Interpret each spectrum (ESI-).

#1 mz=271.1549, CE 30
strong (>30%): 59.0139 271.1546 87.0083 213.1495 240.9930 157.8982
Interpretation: Ion formula probably C14H23O5-. The spectrum may be mixed. Retention 214 s.
Peak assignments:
  59.0139 C2H3O2-
  87.0083 C3H3O3-
  213.1495 C12H21O3- loss of C2H2O2
  271.1546 precursor

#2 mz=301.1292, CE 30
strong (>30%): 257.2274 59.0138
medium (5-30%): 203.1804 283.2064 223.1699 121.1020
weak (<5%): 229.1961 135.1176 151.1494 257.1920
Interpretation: Ion formula C14H21O7-; adduct and structure open. This scan alone may not settle the call. The spectrum may be mixed. Retention 215 s.

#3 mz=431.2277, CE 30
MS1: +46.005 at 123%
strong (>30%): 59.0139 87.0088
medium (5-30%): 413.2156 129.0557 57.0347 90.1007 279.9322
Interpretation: Ion formula C21H35O9-; adduct and structure open. This scan alone may not settle the call. Retention 215 s.
Peak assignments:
  57.0347 C3H5O-
  59.0139 C2H3O2-
  87.0088 C3H3O3-
  129.0557 C6H9O3-

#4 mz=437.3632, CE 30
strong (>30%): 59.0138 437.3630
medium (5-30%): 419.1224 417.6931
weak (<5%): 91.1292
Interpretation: Ion formula probably C27H49O4-. The spectrum may be mixed. Retention 215 s.
Peak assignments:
  59.0138 C2H3O2-
  437.3630 precursor

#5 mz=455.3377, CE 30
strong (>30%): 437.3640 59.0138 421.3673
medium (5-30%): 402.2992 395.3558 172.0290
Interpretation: Ion formula probably C26H47O6-. Another ion of the same compound would help confirm this. The spectrum may be mixed. Retention 216 s.

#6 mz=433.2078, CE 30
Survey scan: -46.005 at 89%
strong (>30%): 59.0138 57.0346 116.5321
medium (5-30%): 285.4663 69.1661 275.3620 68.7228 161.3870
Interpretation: Ion formula C20H33O10-; adduct and structure open. Some main peaks are unassigned, so the spectrum may be mixed. Retention 216 s.

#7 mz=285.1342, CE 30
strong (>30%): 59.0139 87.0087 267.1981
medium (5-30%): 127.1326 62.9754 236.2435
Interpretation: Ion formula probably C14H21O6-. This scan alone may not settle the call. The spectrum may be mixed. Retention 216 s.
Peak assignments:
  59.0139 C2H3O2-
  87.0087 C3H3O3-

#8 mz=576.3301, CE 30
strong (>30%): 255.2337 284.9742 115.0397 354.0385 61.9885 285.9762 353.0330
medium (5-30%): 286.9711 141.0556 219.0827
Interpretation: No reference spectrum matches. No confident formula. Retention 216 s.

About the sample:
Acquired on: Thermo Orbitrap ID-X Tribrid
Preparation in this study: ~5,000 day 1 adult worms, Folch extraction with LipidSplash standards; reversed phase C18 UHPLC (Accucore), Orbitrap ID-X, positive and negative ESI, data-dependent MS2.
Run type: pooled QC
Method: negative mode lipidomics, C18
Sample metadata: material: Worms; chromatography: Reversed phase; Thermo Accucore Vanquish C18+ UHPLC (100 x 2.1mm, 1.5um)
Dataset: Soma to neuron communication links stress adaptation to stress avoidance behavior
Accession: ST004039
